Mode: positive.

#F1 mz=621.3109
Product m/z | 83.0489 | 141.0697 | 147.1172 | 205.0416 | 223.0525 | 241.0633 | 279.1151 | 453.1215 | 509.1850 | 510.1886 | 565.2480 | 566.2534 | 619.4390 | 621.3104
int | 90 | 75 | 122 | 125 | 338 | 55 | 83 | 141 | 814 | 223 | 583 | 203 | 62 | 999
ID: Tentative composition C33H51O7P2+. This spectrum alone may not be enough to confirm it. Estimated probability 0.62. RT = 18.9 min.
Assigned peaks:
83.0489 C5H7O+
141.0697 C11H9+
147.1172 C11H15+
223.0525 C11H12O3P+
241.0633 C11H14O4P+
279.1151 C15H20O3P+
453.1215 C21H27O7P2+
509.1850 C25H35O7P2+
565.2480 C29H43O7P2+ (loss of C4H8)
621.3104 C33H51O7P2+ precursor

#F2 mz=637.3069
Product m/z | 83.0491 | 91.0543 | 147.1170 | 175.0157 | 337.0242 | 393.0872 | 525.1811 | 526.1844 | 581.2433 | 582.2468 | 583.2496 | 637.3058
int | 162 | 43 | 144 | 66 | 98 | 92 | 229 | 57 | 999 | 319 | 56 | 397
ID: Tentative composition C33H51O8P2+. Estimated probability 0.70. RT = 18.8 min.
Assigned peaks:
83.0491 C5H7O+
91.0543 C7H7+
147.1170 C11H15+
175.0157 C6H8O4P+
337.0242 C11H15O8P2+
393.0872 C15H23O8P2+
525.1811 C25H35O8P2+
581.2433 C29H43O8P2+ (loss of C4H8)
637.3058 C33H51O8P2+ precursor
Possible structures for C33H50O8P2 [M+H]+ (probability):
0.48 CC(C)(C)c1ccc(OP2(=O)OCC3(CO2)COP(=O)(Oc2ccc(C(C)(C)C)cc2C(C)(C)C)OC3)c(C(C)(C)C)c1
0.52 none of these

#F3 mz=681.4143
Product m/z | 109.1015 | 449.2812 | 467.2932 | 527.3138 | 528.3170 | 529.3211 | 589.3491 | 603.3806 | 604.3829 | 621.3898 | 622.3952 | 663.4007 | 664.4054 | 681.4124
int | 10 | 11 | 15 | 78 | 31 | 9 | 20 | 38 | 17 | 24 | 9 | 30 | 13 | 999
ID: [M+Na]+ of C42H58O6, probably Fucoxanthin, CC(=O)OC1CC(C)(C)C(=C=CC(C)=CC=CC(C)=CC=CC=C(C)C=CC=C(C)C(=O)CC23OC2(C)CC(O)CC3(C)C)C(C)(O)C1. Estimated probability 0.81. RT = 19.0 min.
Assigned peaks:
109.1015 C8H13+
449.2812 C31H38NaO+
589.3491 C35H50NaO6+ (loss of C7H8)
603.3806 C40H52NaO3+ (loss of C2H6O3)
621.3898 C40H54NaO4+ (loss of C2H4O2)
663.4007 C42H56NaO5+ (loss of H2O)
681.4124 C42H58NaO6+ precursor
Possible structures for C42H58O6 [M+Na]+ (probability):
0.81 Fucoxanthin, CC(=O)OC1CC(C)(C)C(=C=CC(C)=CC=CC(C)=CC=CC=C(C)C=CC=C(C)C(=O)CC23OC2(C)CC(O)CC3(C)C)C(C)(O)C1
0.03 CC(=O)OC1CC(C)(C)C2(C=CC(C)=CC=CC(C)=CC=CC=C(C)C=CC=C(C)C(=O)CC34OC3(C)CC(O)CC4(C)C)OC2(C)C1
0.16 none of these

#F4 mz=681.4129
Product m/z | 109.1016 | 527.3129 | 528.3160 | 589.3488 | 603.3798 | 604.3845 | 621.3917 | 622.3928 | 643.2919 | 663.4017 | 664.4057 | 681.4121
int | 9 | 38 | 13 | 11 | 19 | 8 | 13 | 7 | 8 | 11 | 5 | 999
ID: [M+Na]+ of C42H58O6, probably Fucoxanthin, CC(=O)OC1CC(C)(C)C(=C=CC(C)=CC=CC(C)=CC=CC=C(C)C=CC=C(C)C(=O)CC23OC2(C)CC(O)CC3(C)C)C(C)(O)C1. Estimated probability 0.80. RT = 19.0 min.
Assigned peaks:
109.1016 C8H13+
527.3129 C33H44NaO4+
589.3488 C35H50NaO6+ (loss of C7H8)
603.3798 C40H52NaO3+ (loss of C2H6O3)
621.3917 C40H54NaO4+ (loss of C2H4O2)
663.4017 C42H56NaO5+ (loss of H2O)
681.4121 C42H58NaO6+ precursor
Possible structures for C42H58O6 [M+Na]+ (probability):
0.80 Fucoxanthin, CC(=O)OC1CC(C)(C)C(=C=CC(C)=CC=CC(C)=CC=CC=C(C)C=CC=C(C)C(=O)CC23OC2(C)CC(O)CC3(C)C)C(C)(O)C1
0.03 CC(=O)OC1CC(C)(C)C2(C=CC(C)=CC=CC(C)=CC=CC=C(C)C=CC=C(C)C(=O)CC34OC3(C)CC(O)CC4(C)C)OC2(C)C1
0.17 none of these

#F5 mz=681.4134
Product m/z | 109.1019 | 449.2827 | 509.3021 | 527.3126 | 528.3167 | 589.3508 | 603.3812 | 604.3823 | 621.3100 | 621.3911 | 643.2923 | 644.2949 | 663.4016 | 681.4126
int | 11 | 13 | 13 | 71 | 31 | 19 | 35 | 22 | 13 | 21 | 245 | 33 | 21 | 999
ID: Ion formula C42H58NaO6+; adduct and structure open. RT = 18.9 min

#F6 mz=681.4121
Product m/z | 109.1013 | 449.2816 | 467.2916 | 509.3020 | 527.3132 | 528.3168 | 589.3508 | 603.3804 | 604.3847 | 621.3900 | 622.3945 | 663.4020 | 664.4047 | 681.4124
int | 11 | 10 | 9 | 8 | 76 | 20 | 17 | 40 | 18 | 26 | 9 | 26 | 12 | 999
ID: [M+Na]+ of C42H58O6, probably Fucoxanthin, CC(=O)OC1CC(C)(C)C(=C=CC(C)=CC=CC(C)=CC=CC=C(C)C=CC=C(C)C(=O)CC23OC2(C)CC(O)CC3(C)C)C(C)(O)C1. Likely class: Prenol lipids. Estimated probability 0.81. RT = 19.1 min.
Assigned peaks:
109.1013 C8H13+
449.2816 C31H38NaO+
467.2916 C31H40NaO2+
509.3020 C33H42NaO3+
527.3132 C33H44NaO4+
603.3804 C40H52NaO3+ (loss of C2H6O3)
621.3900 C40H54NaO4+ (loss of C2H4O2)
663.4020 C42H56NaO5+ (loss of H2O)
681.4124 C42H58NaO6+ precursor
Possible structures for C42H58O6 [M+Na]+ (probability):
0.81 Fucoxanthin, CC(=O)OC1CC(C)(C)C(=C=CC(C)=CC=CC(C)=CC=CC=C(C)C=CC=C(C)C(=O)CC23OC2(C)CC(O)CC3(C)C)C(C)(O)C1
0.03 CC(=O)OC1CC(C)(C)C2(C=CC(C)=CC=CC(C)=CC=CC=C(C)C=CC=C(C)C(=O)CC34OC3(C)CC(O)CC4(C)C)OC2(C)C1
0.16 none of these

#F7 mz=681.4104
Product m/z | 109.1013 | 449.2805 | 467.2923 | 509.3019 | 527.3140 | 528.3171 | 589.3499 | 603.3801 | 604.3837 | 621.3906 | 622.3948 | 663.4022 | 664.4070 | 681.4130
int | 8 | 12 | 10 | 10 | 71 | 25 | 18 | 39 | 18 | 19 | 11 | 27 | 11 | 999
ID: [M+Na]+ of C42H58O6, probably Fucoxanthin, CC(=O)OC1CC(C)(C)C(=C=CC(C)=CC=CC(C)=CC=CC=C(C)C=CC=C(C)C(=O)CC23OC2(C)CC(O)CC3(C)C)C(C)(O)C1. Estimated probability 0.81. RT = 19.1 min.
Assigned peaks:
109.1013 C8H13+
449.2805 C31H38NaO+
467.2923 C31H40NaO2+
509.3019 C33H42NaO3+
603.3801 C40H52NaO3+ (loss of C2H6O3)
621.3906 C40H54NaO4+ (loss of C2H4O2)
663.4022 C42H56NaO5+ (loss of H2O)
681.4130 C42H58NaO6+ precursor
Possible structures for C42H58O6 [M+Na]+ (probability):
0.81 Fucoxanthin, CC(=O)OC1CC(C)(C)C(=C=CC(C)=CC=CC(C)=CC=CC=C(C)C=CC=C(C)C(=O)CC23OC2(C)CC(O)CC3(C)C)C(C)(O)C1
0.03 CC(=O)OC1CC(C)(C)C2(C=CC(C)=CC=CC(C)=CC=CC=C(C)C=CC=C(C)C(=O)CC34OC3(C)CC(O)CC4(C)C)OC2(C)C1
0.16 none of these

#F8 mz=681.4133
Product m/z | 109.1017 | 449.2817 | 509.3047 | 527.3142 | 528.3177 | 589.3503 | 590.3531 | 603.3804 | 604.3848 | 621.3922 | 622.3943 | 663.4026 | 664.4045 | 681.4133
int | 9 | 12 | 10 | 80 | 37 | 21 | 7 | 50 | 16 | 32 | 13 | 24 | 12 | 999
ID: [M+Na]+ of C42H58O6, probably Fucoxanthin, CC(=O)OC1CC(C)(C)C(=C=CC(C)=CC=CC(C)=CC=CC=C(C)C=CC=C(C)C(=O)CC23OC2(C)CC(O)CC3(C)C)C(C)(O)C1. Likely class: Prenol lipids. Estimated probability 0.81. RT = 19.0 min.
Assigned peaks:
109.1017 C8H13+
449.2817 C31H38NaO+
603.3804 C40H52NaO3+ (loss of C2H6O3)
621.3922 C40H54NaO4+ (loss of C2H4O2)
663.4026 C42H56NaO5+ (loss of H2O)
681.4133 C42H58NaO6+ precursor
Possible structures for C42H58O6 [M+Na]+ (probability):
0.81 Fucoxanthin, CC(=O)OC1CC(C)(C)C(=C=CC(C)=CC=CC(C)=CC=CC=C(C)C=CC=C(C)C(=O)CC23OC2(C)CC(O)CC3(C)C)C(C)(O)C1
0.03 CC(=O)OC1CC(C)(C)C2(C=CC(C)=CC=CC(C)=CC=CC=C(C)C=CC=C(C)C(=O)CC34OC3(C)CC(O)CC4(C)C)OC2(C)C1
0.16 none of these

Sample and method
Sample origin: Pseudo-nitzschia multistriata
Mass spectrometer: Bruker Daltonics maXis series
Medium: artificial sea water
Material: cell pellet endo-metabolites
Title: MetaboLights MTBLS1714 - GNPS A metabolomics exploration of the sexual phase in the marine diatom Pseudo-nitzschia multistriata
